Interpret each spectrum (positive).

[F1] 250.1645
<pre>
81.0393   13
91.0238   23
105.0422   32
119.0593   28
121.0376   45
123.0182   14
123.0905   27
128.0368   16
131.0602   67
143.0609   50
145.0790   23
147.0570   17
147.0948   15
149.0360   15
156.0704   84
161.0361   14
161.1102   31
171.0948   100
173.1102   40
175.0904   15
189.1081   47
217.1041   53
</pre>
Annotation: Tentative composition C11H24NO5+. This scan alone may not settle the call. Some main peaks are unassigned, so the spectrum may be mixed. RT = 3.0 min

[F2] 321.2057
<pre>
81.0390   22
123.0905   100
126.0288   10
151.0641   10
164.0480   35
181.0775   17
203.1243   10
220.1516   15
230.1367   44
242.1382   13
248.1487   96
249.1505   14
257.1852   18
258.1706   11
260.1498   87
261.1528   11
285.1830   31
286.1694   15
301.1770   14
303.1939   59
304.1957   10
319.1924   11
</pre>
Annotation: Losses from the precursor: H2O to 303.1939, 2 H2O to 285.1830. Tentative composition C19H29O4+. The call may need more than this one scan. Some main peaks are unassigned, so the spectrum may be mixed. RT = 3.2 min

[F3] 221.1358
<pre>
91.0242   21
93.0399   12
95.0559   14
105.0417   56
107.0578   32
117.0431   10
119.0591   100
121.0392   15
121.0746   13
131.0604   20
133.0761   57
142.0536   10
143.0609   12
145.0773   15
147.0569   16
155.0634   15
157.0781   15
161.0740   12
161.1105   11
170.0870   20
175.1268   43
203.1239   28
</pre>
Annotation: Losses from the precursor: H2O to 203.1239. Formula: undetermined. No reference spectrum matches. RT = 3.5 min

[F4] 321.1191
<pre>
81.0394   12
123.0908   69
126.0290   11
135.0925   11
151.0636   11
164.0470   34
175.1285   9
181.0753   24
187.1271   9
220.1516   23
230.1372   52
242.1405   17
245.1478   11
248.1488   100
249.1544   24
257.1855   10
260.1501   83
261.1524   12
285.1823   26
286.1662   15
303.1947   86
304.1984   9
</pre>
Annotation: Fragments with one fitting formula: 123.0908 C7H11N2+. Formula: undetermined. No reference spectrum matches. RT = 3.2 min

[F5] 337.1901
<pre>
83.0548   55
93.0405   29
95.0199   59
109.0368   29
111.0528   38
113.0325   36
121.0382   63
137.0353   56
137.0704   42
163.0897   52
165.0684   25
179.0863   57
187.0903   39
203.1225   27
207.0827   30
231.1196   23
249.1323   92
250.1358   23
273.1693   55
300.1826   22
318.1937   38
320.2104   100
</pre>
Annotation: Formula: undetermined. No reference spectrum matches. RT = 3.6 min

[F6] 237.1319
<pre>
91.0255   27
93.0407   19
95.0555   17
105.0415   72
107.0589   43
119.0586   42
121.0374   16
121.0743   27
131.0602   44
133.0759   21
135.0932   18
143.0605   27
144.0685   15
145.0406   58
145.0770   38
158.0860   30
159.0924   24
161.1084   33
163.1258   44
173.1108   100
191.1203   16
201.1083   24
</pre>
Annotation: Formula: undetermined. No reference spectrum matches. RT = 3.5 min

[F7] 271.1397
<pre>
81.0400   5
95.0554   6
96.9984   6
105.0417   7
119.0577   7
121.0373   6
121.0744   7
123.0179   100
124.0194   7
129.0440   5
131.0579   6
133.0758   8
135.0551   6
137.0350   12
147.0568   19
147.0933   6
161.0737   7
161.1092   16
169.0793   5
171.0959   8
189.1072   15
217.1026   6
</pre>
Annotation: Fragments with one fitting formula: 133.0758 C8H9N2+. Formula: undetermined. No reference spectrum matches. RT = 3.6 min

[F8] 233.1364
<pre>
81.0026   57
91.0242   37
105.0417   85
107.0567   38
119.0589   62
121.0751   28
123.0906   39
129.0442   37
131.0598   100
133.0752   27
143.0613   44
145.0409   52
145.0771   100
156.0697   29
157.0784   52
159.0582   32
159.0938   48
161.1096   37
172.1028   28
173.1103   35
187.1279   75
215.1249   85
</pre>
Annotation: Losses from the precursor: H2O to 215.1249. Formula: undetermined. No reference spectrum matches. RT = 3.6 min

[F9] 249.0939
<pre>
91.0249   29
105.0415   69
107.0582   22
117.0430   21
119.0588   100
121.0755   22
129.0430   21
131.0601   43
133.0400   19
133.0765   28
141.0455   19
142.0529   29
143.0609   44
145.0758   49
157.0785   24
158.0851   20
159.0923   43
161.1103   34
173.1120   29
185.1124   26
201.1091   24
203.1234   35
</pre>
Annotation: Fragments with one fitting formula: 121.0755 C7H9N2+. Formula: undetermined. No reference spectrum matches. RT = 3.5 min

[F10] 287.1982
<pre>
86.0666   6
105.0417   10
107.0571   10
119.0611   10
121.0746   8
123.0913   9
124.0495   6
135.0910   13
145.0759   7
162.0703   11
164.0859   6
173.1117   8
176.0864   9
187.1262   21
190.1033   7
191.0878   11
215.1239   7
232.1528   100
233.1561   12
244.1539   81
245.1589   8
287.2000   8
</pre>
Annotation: Fragments with one fitting formula: 123.0913 C7H11N2+. Formula: undetermined. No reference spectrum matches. RT = 3.3 min

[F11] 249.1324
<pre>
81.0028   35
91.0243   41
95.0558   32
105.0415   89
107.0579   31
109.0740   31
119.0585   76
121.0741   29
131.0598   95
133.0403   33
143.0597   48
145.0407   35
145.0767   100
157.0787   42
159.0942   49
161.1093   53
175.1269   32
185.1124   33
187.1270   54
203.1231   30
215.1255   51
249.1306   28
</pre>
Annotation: Fragments with one fitting formula: 143.0597 C9H7N2+, 131.0598 C8H7N2+. Formula: undetermined. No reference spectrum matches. RT = 3.6 min

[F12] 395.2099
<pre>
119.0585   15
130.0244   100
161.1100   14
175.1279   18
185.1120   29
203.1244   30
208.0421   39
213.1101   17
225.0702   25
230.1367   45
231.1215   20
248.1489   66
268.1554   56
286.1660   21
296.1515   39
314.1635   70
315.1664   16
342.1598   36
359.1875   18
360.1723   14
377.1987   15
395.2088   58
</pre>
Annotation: Losses from the precursor: H2O to 377.1987, H2O + NH3 to 360.1723, 2 H2O to 359.1875. Formula: undetermined. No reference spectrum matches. RT = 2.9 min

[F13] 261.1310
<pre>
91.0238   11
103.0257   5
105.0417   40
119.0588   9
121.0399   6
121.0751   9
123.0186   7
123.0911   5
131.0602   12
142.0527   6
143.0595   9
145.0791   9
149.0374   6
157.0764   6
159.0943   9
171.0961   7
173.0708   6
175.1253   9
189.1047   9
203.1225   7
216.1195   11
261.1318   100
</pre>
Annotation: Fragments with one fitting formula: 123.0911 C7H11N2+, 123.0186 C5H3N2O2+. Formula: undetermined. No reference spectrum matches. RT = 3.5 min

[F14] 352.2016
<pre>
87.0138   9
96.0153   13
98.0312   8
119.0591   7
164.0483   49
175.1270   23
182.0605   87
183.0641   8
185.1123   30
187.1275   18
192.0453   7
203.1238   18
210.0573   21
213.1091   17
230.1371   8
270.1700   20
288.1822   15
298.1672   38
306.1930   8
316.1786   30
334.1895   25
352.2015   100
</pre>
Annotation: Losses from the precursor: H2O to 334.1895, 2 H2O to 316.1786. Formula: undetermined. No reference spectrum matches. RT = 3.0 min

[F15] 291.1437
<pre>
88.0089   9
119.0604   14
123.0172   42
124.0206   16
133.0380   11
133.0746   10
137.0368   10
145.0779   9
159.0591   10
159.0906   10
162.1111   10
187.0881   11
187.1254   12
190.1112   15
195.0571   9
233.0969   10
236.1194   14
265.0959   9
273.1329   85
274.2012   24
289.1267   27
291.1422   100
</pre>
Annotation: Losses from the precursor: H2O to 273.1329. Fragments with one fitting formula: 119.0604 C7H7N2+. Formula: undetermined. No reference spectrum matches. RT = 3.6 min

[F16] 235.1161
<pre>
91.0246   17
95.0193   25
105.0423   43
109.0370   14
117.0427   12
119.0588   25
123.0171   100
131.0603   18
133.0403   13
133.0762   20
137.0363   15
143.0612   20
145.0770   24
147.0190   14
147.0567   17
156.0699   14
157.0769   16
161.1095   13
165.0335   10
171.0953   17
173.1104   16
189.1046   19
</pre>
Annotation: Formula: undetermined. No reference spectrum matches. RT = 3.6 min

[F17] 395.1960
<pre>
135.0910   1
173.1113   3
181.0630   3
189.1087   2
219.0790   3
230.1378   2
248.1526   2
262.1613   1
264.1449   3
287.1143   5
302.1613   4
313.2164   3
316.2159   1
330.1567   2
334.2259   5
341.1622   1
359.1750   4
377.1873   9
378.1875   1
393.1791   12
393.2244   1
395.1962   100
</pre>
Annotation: Losses from the precursor: 2 H2O to 359.1750, 3 H2O to 341.1622. Fragments with one fitting formula: 135.0910 C8H11N2+. Formula: undetermined. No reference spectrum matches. RT = 3.3 min

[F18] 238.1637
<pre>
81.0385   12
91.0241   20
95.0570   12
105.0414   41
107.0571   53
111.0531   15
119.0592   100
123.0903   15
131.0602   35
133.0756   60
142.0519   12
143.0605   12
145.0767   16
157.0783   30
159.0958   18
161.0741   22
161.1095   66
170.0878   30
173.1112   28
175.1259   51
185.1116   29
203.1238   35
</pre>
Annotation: Formula: undetermined. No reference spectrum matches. RT = 3.0 min

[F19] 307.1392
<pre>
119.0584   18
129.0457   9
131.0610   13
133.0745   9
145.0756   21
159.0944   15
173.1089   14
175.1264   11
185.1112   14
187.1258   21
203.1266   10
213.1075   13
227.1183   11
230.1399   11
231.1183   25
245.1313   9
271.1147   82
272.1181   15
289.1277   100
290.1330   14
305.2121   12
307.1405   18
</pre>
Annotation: Losses from the precursor: H2O to 289.1277. Fragments with one fitting formula: 145.0756 C9H9N2+. Formula: undetermined. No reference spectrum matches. RT = 3.3 min

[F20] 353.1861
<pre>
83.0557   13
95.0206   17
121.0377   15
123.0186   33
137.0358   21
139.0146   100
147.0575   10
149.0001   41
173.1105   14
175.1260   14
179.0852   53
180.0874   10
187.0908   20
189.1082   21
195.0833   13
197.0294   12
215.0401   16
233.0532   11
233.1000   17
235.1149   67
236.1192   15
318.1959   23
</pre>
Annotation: Tentative composition C21H25N2O3+. Some main peaks are unassigned, so the spectrum may be mixed. RT = 3.4 min

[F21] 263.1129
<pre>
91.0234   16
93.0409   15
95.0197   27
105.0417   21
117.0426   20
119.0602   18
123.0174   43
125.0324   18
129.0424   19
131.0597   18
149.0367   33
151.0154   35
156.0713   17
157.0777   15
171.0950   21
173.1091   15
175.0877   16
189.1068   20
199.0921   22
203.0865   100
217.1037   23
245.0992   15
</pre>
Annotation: Fragments with one fitting formula: 131.0597 C8H7N2+, 119.0602 C7H7N2+. Formula: undetermined. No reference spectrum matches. RT = 3.5 min

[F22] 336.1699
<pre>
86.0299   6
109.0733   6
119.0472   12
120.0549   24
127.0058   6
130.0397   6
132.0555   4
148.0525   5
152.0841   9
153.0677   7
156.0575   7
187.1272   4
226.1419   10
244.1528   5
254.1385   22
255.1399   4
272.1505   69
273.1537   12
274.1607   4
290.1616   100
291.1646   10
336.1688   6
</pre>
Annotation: Fragments with one fitting formula: 130.0397 C7H4N3+, 120.0549 C6H6N3+. Formula: undetermined. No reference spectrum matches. RT = 2.9 min

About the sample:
Organism listed for the study: Several mushrooms species
Instrument: impact HD
Material: mushroom fruiting body tissue
Extract: methanol
Setting: wild collected, mushroom festival, rural
Title: Mount Pisgah Mushrooms 2019 Samples
